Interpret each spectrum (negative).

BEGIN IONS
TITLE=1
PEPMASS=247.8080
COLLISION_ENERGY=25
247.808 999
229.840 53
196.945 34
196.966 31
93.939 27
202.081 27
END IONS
Reads as inorganic or metal-containing ion. tR 3.9 min.

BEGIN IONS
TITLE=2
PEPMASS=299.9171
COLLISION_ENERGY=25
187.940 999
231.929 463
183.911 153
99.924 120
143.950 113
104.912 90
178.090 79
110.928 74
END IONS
Reads as inorganic or metal-containing ion. tR 4.1 min.

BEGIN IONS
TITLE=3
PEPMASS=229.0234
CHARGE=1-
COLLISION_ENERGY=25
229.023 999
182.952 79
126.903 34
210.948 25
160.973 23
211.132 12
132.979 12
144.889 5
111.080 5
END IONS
Reads as inorganic or metal-containing ion. tR 5.1 min.

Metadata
Source: Mus musculus
Instrument: Thermo Q Exactive Plus Orbitrap
Treatment: normal diet
Genotype: LBP overexpression knock-in (LBP KI/KI)
Time: 16 weeks
Method: negative mode, reversed phase C18
Material: liver
This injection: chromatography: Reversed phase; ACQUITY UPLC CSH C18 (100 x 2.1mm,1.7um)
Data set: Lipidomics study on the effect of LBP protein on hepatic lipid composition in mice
